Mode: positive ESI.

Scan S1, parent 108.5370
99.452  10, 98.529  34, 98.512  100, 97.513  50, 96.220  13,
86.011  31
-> Reads as inorganic or metal-containing ion. This scan alone may not settle the call. Retention time: 1.5 min.

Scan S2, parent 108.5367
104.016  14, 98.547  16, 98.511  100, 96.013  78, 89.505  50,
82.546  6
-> Reads as inorganic or metal-containing ion. This scan alone may not settle the call. Retention time: 1.5 min.

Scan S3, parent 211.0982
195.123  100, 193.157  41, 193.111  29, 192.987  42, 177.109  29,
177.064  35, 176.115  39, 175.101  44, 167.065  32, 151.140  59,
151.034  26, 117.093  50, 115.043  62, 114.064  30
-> Ion formula C11H15O4+; adduct and structure open. This scan alone may not settle the call. Much of the strong signal is not assigned to this ion. Retention time: 1.5 min.

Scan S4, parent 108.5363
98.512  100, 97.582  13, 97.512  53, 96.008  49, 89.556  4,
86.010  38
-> Reads as inorganic or metal-containing ion. This scan alone may not settle the call. Retention time: 1.6 min.

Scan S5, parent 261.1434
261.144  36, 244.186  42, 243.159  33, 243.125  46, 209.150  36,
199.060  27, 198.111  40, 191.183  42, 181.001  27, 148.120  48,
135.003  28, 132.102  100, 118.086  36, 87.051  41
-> Ion formula C11H21N2O5+; adduct and structure open. This scan alone may not settle the call. Retention time: 1.6 min.

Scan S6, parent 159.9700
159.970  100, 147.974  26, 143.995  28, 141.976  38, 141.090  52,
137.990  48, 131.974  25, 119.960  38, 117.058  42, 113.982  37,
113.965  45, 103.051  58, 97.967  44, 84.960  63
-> Tentative composition C4H2NO4S+. This scan alone may not settle the call. Much of the strong signal is not assigned to this ion. Retention time: 1.6 min.

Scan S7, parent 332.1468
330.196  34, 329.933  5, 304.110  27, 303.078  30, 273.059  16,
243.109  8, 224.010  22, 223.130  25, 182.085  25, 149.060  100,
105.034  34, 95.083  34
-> Tentative composition C18H22NO5+. This scan alone may not settle the call. Much of the strong signal is not assigned to this ion. Retention time: 1.6 min.

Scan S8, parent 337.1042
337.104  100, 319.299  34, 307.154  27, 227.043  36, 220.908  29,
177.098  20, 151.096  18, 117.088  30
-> Tentative composition C18H18NaO5+. This ion alone may not settle the call. Much of the strong signal is not assigned to this ion. Retention time: 1.6 min.

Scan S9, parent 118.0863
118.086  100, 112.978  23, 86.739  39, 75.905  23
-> Ion formula C5H12NO2+; adduct and structure open. This scan alone may not settle the call. Retention time: 1.7 min.

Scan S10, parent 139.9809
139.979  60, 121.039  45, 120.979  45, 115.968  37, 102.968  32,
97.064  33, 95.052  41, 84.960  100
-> Reads as inorganic or metal-containing ion. This scan alone may not settle the call. Retention time: 1.9 min.

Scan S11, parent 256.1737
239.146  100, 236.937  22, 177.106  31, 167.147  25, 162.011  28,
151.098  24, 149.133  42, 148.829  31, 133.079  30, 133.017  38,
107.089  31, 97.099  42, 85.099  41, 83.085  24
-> Ion formula C10H26NO6+; adduct and structure open. This scan alone may not settle the call. Much of the strong signal is not assigned to this ion. Retention time: 1.9 min.

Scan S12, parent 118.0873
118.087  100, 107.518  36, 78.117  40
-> Tentative composition C5H12NO2+. This scan alone may not settle the call. Retention time: 2.0 min.

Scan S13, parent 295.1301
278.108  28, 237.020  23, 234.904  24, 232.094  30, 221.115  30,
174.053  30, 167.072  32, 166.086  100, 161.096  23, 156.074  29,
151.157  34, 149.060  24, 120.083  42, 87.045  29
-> [M+H]+ of C14H18N2O5, probably Glutamylphenylalanine, NC(CCC(=O)NC(Cc1ccccc1)C(=O)O)C(=O)O. Class: Carboxylic acids and derivatives. Retention time: 2.1 min.
Chance of each structure for C14H18N2O5 [M+H]+: Glutamylphenylalanine, NC(CCC(=O)NC(Cc1ccccc1)C(=O)O)C(=O)O (87%); something else (13%)
Peak assignments: 221.115 C13H17O3+ (loss of CH2N2O2); 174.053 C10H8NO2+ (loss of C4H11NO3); 166.086 C9H12NO2+ (loss of C5H7NO3); 161.096 C11H13O+ (loss of C3H6N2O4); 149.060 C9H9O2+ (loss of C5H10N2O3); 87.045 C4H7O2+

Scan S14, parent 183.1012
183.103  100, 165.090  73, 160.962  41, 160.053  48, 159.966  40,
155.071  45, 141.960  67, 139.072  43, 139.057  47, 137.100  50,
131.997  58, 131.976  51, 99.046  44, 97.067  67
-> Ion formula C10H15O3+; adduct and structure open. Much of the strong signal is not assigned to this ion. Retention time: 2.1 min.

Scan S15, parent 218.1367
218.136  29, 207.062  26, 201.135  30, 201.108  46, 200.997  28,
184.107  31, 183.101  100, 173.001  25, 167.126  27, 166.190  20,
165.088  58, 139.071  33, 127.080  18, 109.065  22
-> Ion formula C10H20NO4+; adduct and structure open. This scan alone may not settle the call. Retention time: 2.1 min.

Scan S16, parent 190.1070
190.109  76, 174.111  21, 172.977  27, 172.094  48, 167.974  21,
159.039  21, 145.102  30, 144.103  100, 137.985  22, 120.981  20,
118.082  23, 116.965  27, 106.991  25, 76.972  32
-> Tentative composition C8H16NO4+. Much of the strong signal is not assigned to this ion. Retention time: 2.2 min.

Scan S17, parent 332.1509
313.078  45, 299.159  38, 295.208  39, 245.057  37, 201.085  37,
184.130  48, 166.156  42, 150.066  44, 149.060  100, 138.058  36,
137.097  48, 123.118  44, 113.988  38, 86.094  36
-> Tentative composition C18H22NO5+. This scan alone may not settle the call. Much of the strong signal is not assigned to this ion. Retention time: 2.2 min.

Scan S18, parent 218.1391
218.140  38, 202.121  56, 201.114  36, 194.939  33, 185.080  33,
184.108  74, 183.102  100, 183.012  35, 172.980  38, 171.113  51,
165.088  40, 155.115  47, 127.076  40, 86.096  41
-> Tentative composition C10H20NO4+. Retention time: 2.2 min.

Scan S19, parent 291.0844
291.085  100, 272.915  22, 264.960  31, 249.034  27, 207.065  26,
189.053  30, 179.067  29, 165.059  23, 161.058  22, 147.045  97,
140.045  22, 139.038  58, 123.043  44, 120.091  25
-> Tentative composition C15H15O6+. Retention time: 2.2 min.

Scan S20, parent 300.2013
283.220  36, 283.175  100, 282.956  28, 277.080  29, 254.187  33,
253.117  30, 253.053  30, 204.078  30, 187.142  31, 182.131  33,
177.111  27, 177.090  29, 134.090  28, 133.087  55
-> Ion formula C12H30NO7+; adduct and structure open. This scan alone may not settle the call. Much of the strong signal is not assigned to this ion. Retention time: 2.2 min.

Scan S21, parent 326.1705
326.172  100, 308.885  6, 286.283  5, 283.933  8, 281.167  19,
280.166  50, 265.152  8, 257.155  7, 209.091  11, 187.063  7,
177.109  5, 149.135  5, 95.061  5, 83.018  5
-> Tentative composition C15H24N3O5+. This scan alone may not settle the call. Retention time: 2.2 min.

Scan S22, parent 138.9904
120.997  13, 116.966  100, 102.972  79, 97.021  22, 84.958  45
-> Reads as inorganic or metal-containing ion. Retention time: 2.2 min.

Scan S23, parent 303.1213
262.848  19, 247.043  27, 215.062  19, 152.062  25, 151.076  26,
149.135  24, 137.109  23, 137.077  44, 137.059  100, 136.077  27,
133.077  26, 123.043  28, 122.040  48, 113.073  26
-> Tentative composition C17H19O5+. This scan alone may not settle the call. Much of the strong signal is not assigned to this ion. Retention time: 2.3 min.

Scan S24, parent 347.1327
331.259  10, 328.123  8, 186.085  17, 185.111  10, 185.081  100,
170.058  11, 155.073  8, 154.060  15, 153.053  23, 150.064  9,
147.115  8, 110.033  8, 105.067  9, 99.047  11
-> Tentative composition C15H23O9+. Retention time: 2.3 min.
Peak assignments: 185.081 C9H13O4+ (loss of C6H10O5); 153.053 C8H9O3+ (loss of C7H14O6)

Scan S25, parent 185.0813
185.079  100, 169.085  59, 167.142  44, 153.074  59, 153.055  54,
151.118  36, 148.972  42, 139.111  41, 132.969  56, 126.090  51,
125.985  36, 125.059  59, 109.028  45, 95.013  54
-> Tentative composition C9H13O4+. This scan alone may not settle the call. Retention time: 2.3 min.

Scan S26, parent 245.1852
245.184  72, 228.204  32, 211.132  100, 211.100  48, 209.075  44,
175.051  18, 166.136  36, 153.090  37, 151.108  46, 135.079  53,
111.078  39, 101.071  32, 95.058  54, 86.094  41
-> Tentative composition C12H25N2O3+. This scan alone may not settle the call. Retention time: 2.3 min.

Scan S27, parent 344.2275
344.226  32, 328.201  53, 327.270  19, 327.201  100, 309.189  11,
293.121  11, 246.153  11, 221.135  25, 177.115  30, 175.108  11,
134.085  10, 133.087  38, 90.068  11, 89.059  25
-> Ion formula C14H34NO8+; adduct and structure open. Class: Organooxygen compounds. This scan alone may not settle the call. Retention time: 2.4 min.
Peak assignments: 344.226 C14H34NO8+ precursor; 327.201 C14H31O8+ (loss of NH3); 309.189 C14H29O7+ (loss of H2O + NH3); 133.087 C6H13O3+; 89.059 C4H9O2+

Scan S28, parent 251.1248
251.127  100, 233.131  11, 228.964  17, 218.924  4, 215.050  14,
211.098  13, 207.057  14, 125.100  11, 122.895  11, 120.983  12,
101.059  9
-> Tentative composition C12H20NaO4+. This scan alone may not settle the call. Retention time: 2.4 min.

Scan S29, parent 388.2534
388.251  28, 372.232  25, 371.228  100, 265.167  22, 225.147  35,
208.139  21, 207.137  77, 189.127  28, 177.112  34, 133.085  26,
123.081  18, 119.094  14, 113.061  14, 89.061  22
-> [M+NH4]+ of C16H34O9, probably Octaethylene glycol, OCCOCCOCCOCCOCCOCCOCCOCCO. This scan alone may not settle the call. Retention time: 2.5 min.
Chance of each structure for C16H34O9 [M+NH4]+: Octaethylene glycol, OCCOCCOCCOCCOCCOCCOCCOCCO (78%); something else (22%)
Peak assignments: 388.251 C16H38NO9+ precursor; 371.228 C16H35O9+ (loss of NH3); 225.147 C13H21O3+ (loss of C3H17NO6); 207.137 C13H19O2+ (loss of C3H19NO7); 189.127 C13H17O+ (loss of C3H21NO8); 177.112 C8H17O4+; 133.085 C6H13O3+; 123.081 C8H11O+; 113.061 C6H9O2+; 89.061 C4H9O2+

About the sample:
Source: Homo sapiens
MS platform: maXis
Time: week 5.5
Clinical group: healthy
Method: C18 positive ESI, maXis Q-TOF
Material: skin swab, Face
Treatment: common beauty products applied
Dataset: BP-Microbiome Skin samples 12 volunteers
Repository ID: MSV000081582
